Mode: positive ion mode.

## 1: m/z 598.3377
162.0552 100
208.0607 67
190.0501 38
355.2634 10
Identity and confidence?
Formula candidates: C34H48NO8+, score 0.84; C27H53NO11P+, score 0.08. RT = 7.9 min

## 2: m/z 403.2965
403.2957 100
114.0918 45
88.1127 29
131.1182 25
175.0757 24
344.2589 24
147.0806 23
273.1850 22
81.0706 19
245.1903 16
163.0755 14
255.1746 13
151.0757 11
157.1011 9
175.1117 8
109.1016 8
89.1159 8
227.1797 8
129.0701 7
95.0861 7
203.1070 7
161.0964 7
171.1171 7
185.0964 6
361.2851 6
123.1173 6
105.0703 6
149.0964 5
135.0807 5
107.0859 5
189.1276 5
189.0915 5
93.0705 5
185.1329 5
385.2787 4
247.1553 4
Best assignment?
Ion formula probably C24H39N2O3+. RT = 7.9 min

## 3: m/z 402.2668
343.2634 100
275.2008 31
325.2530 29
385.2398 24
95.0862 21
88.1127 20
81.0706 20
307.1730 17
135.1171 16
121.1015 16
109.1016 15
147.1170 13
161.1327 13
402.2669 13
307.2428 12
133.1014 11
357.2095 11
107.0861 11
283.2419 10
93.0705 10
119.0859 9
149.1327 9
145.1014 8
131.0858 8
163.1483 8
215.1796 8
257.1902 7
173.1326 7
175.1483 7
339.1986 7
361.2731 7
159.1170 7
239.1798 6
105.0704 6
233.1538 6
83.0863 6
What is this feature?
Mass differences fit NH3 to 385.2398, C2H7N to 357.2095. Ion formula probably C21H40NO4S+. RT = 8.0 min

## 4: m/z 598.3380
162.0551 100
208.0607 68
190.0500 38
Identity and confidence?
Formula candidates: C34H48NO8+, score 0.82. RT = 8.0 min

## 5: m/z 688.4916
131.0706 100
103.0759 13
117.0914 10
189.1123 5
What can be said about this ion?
Formula candidates: C37H71NO8P+, score 0.83. The first would be C37H70NO8P as [M+H]+. Assuming C37H71NO8P+: main product ions: 189.1123 C9H17O4+, 131.0706 C6H11O3+, 117.0914 C6H13O2+, 103.0759 C5H11O2+. RT = 8.1 min

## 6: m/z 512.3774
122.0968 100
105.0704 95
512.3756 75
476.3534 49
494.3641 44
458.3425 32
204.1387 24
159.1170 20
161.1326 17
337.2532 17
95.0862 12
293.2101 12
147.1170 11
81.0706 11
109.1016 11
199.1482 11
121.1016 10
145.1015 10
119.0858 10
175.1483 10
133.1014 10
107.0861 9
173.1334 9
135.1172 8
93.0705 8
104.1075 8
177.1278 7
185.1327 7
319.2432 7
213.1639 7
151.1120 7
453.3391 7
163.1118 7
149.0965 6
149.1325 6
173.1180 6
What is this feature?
Low-mass fragments fit 161.1326 C12H17+, 159.1170 C12H15+, 122.0968 C8H12N+, 105.0704 C8H9+, 95.0862 C7H11+. RT = 8.1 min

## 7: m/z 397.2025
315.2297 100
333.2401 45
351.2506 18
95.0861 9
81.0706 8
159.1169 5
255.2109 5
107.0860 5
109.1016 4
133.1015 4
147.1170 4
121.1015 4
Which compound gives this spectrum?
Low-mass fragments fit 159.1169 C12H15+, 95.0861 C7H11+, 81.0706 C6H9+. RT = 8.2 min

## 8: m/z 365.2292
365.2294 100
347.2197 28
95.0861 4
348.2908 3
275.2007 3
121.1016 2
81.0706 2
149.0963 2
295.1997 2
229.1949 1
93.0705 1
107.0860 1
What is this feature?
Mass differences fit H2O to 347.2197. Fragment formulas: 347.2197 C19H32NaO4+, 275.2007 C18H27O2+, 121.1016 C9H13+, 95.0861 C7H11+. Ion C19H34NaO5+, likely [M+Na]+ of C19H34O5; structure open. RT = 8.2 min

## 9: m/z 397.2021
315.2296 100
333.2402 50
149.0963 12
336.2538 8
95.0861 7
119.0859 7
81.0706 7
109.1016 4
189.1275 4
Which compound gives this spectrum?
Low-mass fragments fit 149.0963 C10H13O+, 119.0859 C9H11+, 95.0861 C7H11+, 81.0706 C6H9+. RT = 8.3 min

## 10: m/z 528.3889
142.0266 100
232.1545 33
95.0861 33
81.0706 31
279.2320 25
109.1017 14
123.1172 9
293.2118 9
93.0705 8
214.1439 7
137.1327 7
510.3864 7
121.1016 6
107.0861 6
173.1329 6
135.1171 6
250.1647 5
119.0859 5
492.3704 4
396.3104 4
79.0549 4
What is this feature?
Low-mass fragments fit 123.1172 C9H15+, 109.1017 C8H13+, 95.0861 C7H11+, 93.0705 C7H9+, 81.0706 C6H9+. RT = 8.3 min

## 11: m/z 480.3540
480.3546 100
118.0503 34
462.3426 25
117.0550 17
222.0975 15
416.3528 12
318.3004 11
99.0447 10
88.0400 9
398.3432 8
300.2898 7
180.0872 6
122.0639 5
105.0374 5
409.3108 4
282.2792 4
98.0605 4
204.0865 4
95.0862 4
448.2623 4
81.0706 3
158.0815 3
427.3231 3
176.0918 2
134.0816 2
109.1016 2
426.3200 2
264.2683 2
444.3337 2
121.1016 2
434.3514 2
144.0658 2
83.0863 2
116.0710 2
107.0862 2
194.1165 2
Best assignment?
Mass differences fit C6H10O5 to 318.3004, C6H12O6 to 300.2898. Ion formula probably C24H50NO8+. RT = 8.4 min

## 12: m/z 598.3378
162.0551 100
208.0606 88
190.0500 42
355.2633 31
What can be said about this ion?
Formula candidates: C34H48NO8+, score 0.85; C27H53NO11P+, score 0.10. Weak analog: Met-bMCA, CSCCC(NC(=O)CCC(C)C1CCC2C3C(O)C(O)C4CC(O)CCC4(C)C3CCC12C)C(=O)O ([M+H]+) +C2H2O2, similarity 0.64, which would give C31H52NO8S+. RT = 8.4 min

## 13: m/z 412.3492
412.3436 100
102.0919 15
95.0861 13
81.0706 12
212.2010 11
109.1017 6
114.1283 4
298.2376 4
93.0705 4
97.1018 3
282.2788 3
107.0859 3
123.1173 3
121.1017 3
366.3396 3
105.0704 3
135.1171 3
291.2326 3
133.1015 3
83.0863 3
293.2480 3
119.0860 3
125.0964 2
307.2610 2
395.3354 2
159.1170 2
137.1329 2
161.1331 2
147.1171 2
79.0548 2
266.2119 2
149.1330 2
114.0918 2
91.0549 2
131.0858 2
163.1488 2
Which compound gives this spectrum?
Low-mass fragments fit 114.1283 C7H16N+, 109.1017 C8H13+, 102.0919 C5H12NO+, 95.0861 C7H11+, 81.0706 C6H9+. RT = 8.4 min

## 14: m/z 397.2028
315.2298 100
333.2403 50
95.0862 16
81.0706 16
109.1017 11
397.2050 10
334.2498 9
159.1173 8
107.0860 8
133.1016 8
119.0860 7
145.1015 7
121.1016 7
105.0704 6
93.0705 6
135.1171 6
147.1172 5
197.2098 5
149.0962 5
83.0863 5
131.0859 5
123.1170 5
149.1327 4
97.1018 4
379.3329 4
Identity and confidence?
Low-mass fragments fit 159.1173 C12H15+, 109.1017 C8H13+, 107.0860 C8H11+, 95.0862 C7H11+, 81.0706 C6H9+. RT = 8.5 min

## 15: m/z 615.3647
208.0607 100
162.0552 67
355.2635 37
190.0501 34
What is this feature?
Ion formula probably C34H51N2O8+. Likely class: Steroids and steroid derivatives. RT = 8.5 min

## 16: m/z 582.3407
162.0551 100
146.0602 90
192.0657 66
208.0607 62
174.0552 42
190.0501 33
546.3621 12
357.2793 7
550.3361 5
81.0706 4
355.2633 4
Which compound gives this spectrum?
Formula candidates: C32H49NNaO7+, score 0.20. RT = 8.5 min

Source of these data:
Organism or sample type: Mus musculus
Mass spectrometer: Q Exactive
Study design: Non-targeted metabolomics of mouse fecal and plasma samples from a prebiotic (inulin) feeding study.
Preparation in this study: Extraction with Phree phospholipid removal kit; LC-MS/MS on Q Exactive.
Extract: Phree phospholipid removal kit
Material: feces
Treatment: inulin prebiotic
Data set: Plasma and Fecal Samples
Keywords: metabolomics, plasma
Accession: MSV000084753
